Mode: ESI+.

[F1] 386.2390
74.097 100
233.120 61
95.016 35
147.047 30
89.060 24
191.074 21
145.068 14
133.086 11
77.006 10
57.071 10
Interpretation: Fragments with one fitting formula: 133.086 C6H13O3+, 89.060 C4H9O2+, 74.097 C4H12N+. No formula scored well. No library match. It comes off at 435 s.

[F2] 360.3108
74.097 100 (C4H12N+)
296.973 26
300.931 13
314.984 11
57.071 11 (C4H9+)
298.954 9
337.999 6
306.280 6 (C20H36NO+ loss of 3 H2O)
Interpretation: Tentative composition C20H42NO4+. Confidence 0.81. It comes off at 442 s.

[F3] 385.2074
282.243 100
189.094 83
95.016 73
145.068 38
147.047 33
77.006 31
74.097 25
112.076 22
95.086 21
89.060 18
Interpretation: Fragments with one fitting formula: 112.076 C6H10NO+, 95.086 C7H11+, 89.060 C4H9O2+, 74.097 C4H12N+. No formula scored well. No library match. It comes off at 445 s.

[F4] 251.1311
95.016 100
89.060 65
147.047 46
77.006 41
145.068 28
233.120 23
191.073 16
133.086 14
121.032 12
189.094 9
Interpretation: Precursor loses H2O to 233.120. Fragments with one fitting formula: 133.086 C6H13O3+, 89.060 C4H9O2+. No formula scored well. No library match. It comes off at 434 s.

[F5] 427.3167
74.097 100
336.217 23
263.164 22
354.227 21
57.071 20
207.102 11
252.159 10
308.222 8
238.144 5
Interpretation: Fragments with one fitting formula: 74.097 C4H12N+. Candidate ion formulas, none certain: C23H43N2O5+, score 0.20. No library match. It comes off at 446 s.

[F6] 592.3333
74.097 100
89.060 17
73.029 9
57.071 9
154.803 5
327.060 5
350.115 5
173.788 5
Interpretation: Fragments with one fitting formula: 89.060 C4H9O2+, 74.097 C4H12N+, 73.029 C3H5O2+. Candidate ion formulas, none certain: C28H50NO12+, score 0.47. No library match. It comes off at 434 s.

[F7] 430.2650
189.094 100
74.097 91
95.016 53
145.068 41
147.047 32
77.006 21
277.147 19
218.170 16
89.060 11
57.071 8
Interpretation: Tentative composition C18H40NO10+. The call may need more than this one scan. Much of the strong signal is not assigned to this ion. It comes off at 445 s.

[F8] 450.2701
74.097 100 (C4H12N+)
227.128 25 (C12H19O4+)
189.112 24 (C9H17O4+)
245.138 22 (C12H21O5+)
125.097 21 (C8H13O+)
97.101 13 (C7H13+)
57.071 11 (C4H9+)
221.098 10 (C16H13O+)
81.071 9 (C6H9+)
89.061 8 (C4H9O2+)
Interpretation: Tentative composition C21H40NO9+. Confidence 0.51. It comes off at 440 s.

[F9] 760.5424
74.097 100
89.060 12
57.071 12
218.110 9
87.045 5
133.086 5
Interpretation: Fragments with one fitting formula: 133.086 C6H13O3+, 89.060 C4H9O2+, 87.045 C4H7O2+, 74.097 C4H12N+. No formula scored well. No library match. It comes off at 432 s.

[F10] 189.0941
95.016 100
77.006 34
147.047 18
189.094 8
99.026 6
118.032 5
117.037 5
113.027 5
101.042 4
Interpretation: Precursor loses C3H6 to 147.047. Candidate ion formulas, none certain: C9H17O2S+, score 0.57. Assuming C9H17O2S+: peaks explained: 147.047 C6H11O2S+, 117.037 C5H9OS+, 101.042 C5H9S+, 99.026 C5H7S+, 95.016 C2H7O2S+, 77.006 C2H5OS+. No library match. It comes off at 443 s.

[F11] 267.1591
249.148 100 (C15H21O3+ loss of H2O)
207.138 79 (C13H19O2+ loss of C2H4O2)
57.071 41 (C4H9+)
165.091 18 (C10H13O2+ loss of C5H10O2)
165.127 15 (C11H17O+ loss of C4H6O3)
211.097 7 (C11H15O4+ loss of C4H8)
267.160 6 (C15H23O4+ precursor)
123.081 6 (C8H11O+ loss of C7H12O3)
95.086 6 (C7H11+ loss of C8H12O4)
189.128 6 (C13H17O+ loss of C2H6O3)
Interpretation: Ion C15H23O4+, likely [M+H]+ of C15H22O4; structure open. Confidence 0.75. It comes off at 441 s.

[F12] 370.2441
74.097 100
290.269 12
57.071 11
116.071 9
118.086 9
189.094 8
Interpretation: Fragments with one fitting formula: 118.086 C5H12NO2+, 116.071 C5H10NO2+, 74.097 C4H12N+, 57.071 C4H9+. Candidate ion formulas, none certain: C16H36NO8+, score 0.43. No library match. It comes off at 429 s.

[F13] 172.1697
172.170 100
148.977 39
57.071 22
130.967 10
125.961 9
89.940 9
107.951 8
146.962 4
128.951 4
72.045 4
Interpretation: Tentative composition C10H22NO+. It comes off at 432 s.

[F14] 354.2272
263.164 100 (C16H23O3+ loss of C3H9NO2)
57.071 99 (C4H9+)
207.102 66 (C12H15O3+ loss of C7H17NO2)
252.159 33 (C14H22NO3+ loss of C5H10O2)
336.217 31
238.144 22 (C13H20NO3+ loss of C6H12O2)
177.091 21 (C11H13O2+ loss of C8H19NO3)
74.097 21 (C4H12N+)
308.222 20
196.097 19 (C10H14NO3+ loss of C9H18O2)
Interpretation: Ion C19H32NO5+, likely [M+H]+ of C19H31NO5; structure open. Confidence 0.84. It comes off at 447 s.

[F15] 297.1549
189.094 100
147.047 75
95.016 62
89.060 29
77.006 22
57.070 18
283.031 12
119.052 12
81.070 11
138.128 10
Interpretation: Fragments with one fitting formula: 89.060 C4H9O2+, 81.070 C6H9+, 57.070 C4H9+. No formula scored well. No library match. It comes off at 431 s.

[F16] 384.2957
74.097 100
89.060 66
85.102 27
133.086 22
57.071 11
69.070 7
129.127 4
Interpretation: Fragments with one fitting formula: 133.086 C6H13O3+, 89.060 C4H9O2+, 85.102 C6H13+, 74.097 C4H12N+, 69.070 C5H9+, 57.071 C4H9+. No formula scored well. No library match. It comes off at 435 s.

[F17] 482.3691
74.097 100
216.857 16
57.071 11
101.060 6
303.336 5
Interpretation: Candidate ion formulas, none certain: C24H52NO8+, score 0.55. Assuming C24H52NO8+: fragments: 101.060 C5H9O2+, 57.071 C4H9+. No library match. It comes off at 434 s.

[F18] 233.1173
149.060 100 (C9H9O2+ loss of C5H8O)
205.122 62 (C13H17O2+ loss of CO)
121.029 23 (C7H5O2+ loss of C7H12O)
69.034 20 (C4H5O+ loss of C10H12O2)
233.117 13 (C14H17O3+ precursor)
Interpretation: Tentatively 5-(4-ethoxyphenyl)-3-methyl-5-oxopentanoic acid, CCOc1ccc(C(=O)CC(C)CC(=O)O)cc1 or a related isomer (C14H18O4, [M+H-H2O]+). Class: Organooxygen compounds. Confidence 0.52. It comes off at 440 s.
Chance of each structure for C14H18O4 [M+H-H2O]+: 5-(4-ethoxyphenyl)-3-methyl-5-oxopentanoic acid, CCOc1ccc(C(=O)CC(C)CC(=O)O)cc1: 29%; not listed: 71%

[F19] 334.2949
334.295 100 (C18H40NO4+ precursor)
242.248 53
88.076 20 (C4H10NO+)
286.274 18 (C17H36NO2+ loss of CH4O2)
86.060 9 (C4H8NO+)
58.066 8 (C3H8N+)
166.108 7 (C6H16NO4+ loss of C12H24)
132.102 6 (C6H14NO2+)
74.061 6 (C3H8NO+)
57.071 6 (C4H9+)
Interpretation: Ion C18H40NO4+, likely [M+H]+ of C18H39NO4; structure open. Confidence 0.94. It comes off at 447 s.
Chance of each structure for C18H39NO4 [M+H]+: CCCCCCCCCCCC[N+]([O-])(CCO)CCOCCO (in silico): 12%; 3-[2,3-dihydroxypropyl(dodecyl)amino]propane-1,2-diol, CCCCCCCCCCCCN(CC(O)CO)CC(O)CO: 11%; not listed: 77%

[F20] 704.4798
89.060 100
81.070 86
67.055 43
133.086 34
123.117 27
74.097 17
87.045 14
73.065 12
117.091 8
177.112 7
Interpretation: Fragments with one fitting formula: 133.086 C6H13O3+, 123.117 C9H15+, 117.091 C6H13O2+, 89.060 C4H9O2+, 87.045 C4H7O2+, 81.070 C6H9+, 74.097 C4H12N+, 73.065 C4H9O+, 67.055 C5H7+. Candidate ion formulas, none certain: C33H70NO14+, score 0.44. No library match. It comes off at 431 s.

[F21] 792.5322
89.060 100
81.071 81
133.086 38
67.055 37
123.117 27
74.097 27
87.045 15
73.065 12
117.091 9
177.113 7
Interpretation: Fragments with one fitting formula: 133.086 C6H13O3+, 123.117 C9H15+, 117.091 C6H13O2+, 89.060 C4H9O2+, 87.045 C4H7O2+, 81.071 C6H9+, 74.097 C4H12N+, 73.065 C4H9O+, 67.055 C5H7+. No formula scored well. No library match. It comes off at 437 s.

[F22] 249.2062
59.050 100 (C3H7O+ loss of C10H22O3)
57.071 22 (C4H9+ loss of C9H20O4)
107.086 11 (C8H11+ loss of C5H18O4)
93.070 11 (C7H9+ loss of C6H20O4)
161.097 10
81.070 10 (C6H9+ loss of C7H20O4)
133.102 9 (C10H13+ loss of C3H16O4)
95.086 8 (C7H11+ loss of C6H18O4)
121.102 8 (C9H13+ loss of C4H16O4)
226.043 8
Interpretation: Ion C13H29O4+, likely [M+H]+ of C13H28O4; structure open. Confidence 0.81. It comes off at 433 s.
Chance of each structure for C13H28O4 [M+H]+: Tripropylene glycol butyl ether, CCCCOC(CC)OC(C)COC(O)CC: 12%; 1-[1-(1-butoxypropan-2-yloxy)propan-2-yloxy]propan-1-ol, CCCCOCC(C)OCC(C)OC(O)CC: 7%; 1-[3-[3-(2-methylpropoxy)propoxy]propoxy]propan-1-ol, CCC(O)OCCCOCCCOCC(C)C: 3%; not listed: 78%

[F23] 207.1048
95.016 100 (C2H7O2S+ loss of C7H12O)
147.047 67 (C6H11O2S+ loss of C3H8O)
77.006 33 (C2H5OS+ loss of C7H14O2)
189.094 25 (C9H17O2S+ loss of H2O)
89.060 18 (C4H9O2+ loss of C5H10OS)
165.058 8 (C6H13O3S+ loss of C3H6)
189.126 7
145.068 7 (C7H13OS+ loss of C2H6O2)
115.964 6
121.032 6 (C4H9O2S+ loss of C5H10O)
Interpretation: Tentative composition C9H19O3S+. Confidence 0.58. It comes off at 430 s.

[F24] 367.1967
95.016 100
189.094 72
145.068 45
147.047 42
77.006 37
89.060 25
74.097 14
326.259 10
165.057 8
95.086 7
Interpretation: Fragments with one fitting formula: 95.086 C7H11+, 89.060 C4H9O2+, 74.097 C4H12N+. No formula scored well. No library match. It comes off at 446 s.

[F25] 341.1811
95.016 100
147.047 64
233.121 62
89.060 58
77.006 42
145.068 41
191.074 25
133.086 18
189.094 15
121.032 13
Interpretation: Fragments with one fitting formula: 133.086 C6H13O3+, 89.060 C4H9O2+. No formula scored well. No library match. It comes off at 436 s.

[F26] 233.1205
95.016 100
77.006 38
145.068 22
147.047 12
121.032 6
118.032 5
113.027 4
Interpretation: Candidate ion formulas, none certain: C11H21O3S+, score 0.63. Assuming C11H21O3S+: fragments: 147.047 C6H11O2S+, 145.068 C7H13OS+, 121.032 C4H9O2S+, 95.016 C2H7O2S+, 77.006 C2H5OS+. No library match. It comes off at 434 s.

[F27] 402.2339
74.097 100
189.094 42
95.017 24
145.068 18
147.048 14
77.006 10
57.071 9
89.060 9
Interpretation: Fragments with one fitting formula: 89.060 C4H9O2+, 74.097 C4H12N+, 57.071 C4H9+. No formula scored well. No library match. It comes off at 445 s.

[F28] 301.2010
74.097 100
163.149 49 (C12H19+ loss of C4H10O5)
81.071 43 (C6H9+)
301.199 39 (C16H29O5+ precursor)
83.086 39 (C6H11+)
69.071 32 (C5H9+)
95.086 31 (C7H11+)
107.086 30 (C8H11+ loss of C8H18O5)
97.101 26 (C7H13+)
245.175 24 (C13H25O4+ loss of C3H4O)
Interpretation: Ion formula C16H29O5+; adduct and structure open. Confidence 0.99. It comes off at 439 s.

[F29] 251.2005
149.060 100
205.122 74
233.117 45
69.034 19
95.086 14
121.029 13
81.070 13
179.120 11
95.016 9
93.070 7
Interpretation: Tentative composition C16H27O2+. Much of the strong signal is not assigned to this ion. It comes off at 439 s.

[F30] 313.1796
159.080 100 (C11H11O+ loss of C9H14O2)
313.179 93 (C20H25O3+ precursor)
185.096 48 (C13H13O+ loss of C7H12O2)
267.174 14
95.086 9 (C7H11+)
81.070 9 (C6H9+)
252.151 8
157.101 8 (C12H13+ loss of C8H12O3)
217.911 8
211.112 7 (C15H15O+ loss of C5H10O2)
Interpretation: Ion C20H25O3+, likely [M+H]+ of C20H24O3; structure open. Class: Prenol lipids. Confidence 0.79. It comes off at 446 s.
Chance of each structure: C=C(C)c1ccc2c(c1)C(=O)CC1C(C)(C(=O)O)CCCC21C as [M+H]+ (in silico): 9%; 15-Hydroxy-7-oxodehydroabietic acid, CC(C)(O)c1ccc2c(c1)C(=O)CC1C(C)(C(=O)O)CCCC21C as [M+H-H2O]+: 8%; not listed: 83%

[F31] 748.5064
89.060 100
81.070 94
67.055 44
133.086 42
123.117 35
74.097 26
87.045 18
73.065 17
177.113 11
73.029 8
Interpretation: Fragments with one fitting formula: 133.086 C6H13O3+, 123.117 C9H15+, 89.060 C4H9O2+, 87.045 C4H7O2+, 81.070 C6H9+, 74.097 C4H12N+, 73.065 C4H9O+, 73.029 C3H5O2+, 67.055 C5H7+. Candidate ion formulas, none certain: C35H74NO15+, score 0.19. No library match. It comes off at 431 s.

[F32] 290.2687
290.269 100 (C16H36NO3+ precursor)
242.248 66
88.076 18 (C4H10NO+)
74.061 14 (C3H8NO+)
122.081 12 (C4H12NO3+ loss of C12H24)
56.050 10 (C3H6N+)
58.066 8 (C3H8N+)
118.086 7 (C5H12NO2+ loss of C11H24O)
57.071 7 (C4H9+)
71.086 5 (C5H11+)
Interpretation: Ion C16H36NO3+, likely [M+H]+ of C16H35NO3; structure open. Class: Organonitrogen compounds. Confidence 0.90. It comes off at 446 s.
Chance of each structure for C16H35NO3 [M+H]+: N,N-bis(2-hydroxyethyl)dodecan-1-amine oxide, CCCCCCCCCCCC[N+]([O-])(CCO)CCO: 49%; not listed: 51%

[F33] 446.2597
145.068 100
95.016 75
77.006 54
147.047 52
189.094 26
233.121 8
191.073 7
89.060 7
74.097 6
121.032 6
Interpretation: Fragments with one fitting formula: 89.060 C4H9O2+, 74.097 C4H12N+. No formula scored well. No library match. It comes off at 447 s.

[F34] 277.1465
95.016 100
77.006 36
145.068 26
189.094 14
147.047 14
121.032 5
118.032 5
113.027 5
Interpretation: Candidate ion formulas, none certain: C13H25O4S+, score 0.30. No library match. It comes off at 445 s.

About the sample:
Instrument: Q Exactive HF
Preparation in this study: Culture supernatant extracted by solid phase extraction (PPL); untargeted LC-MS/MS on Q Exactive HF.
Run details: run type: medium control; extract: solid phase extraction (PPL)
Project: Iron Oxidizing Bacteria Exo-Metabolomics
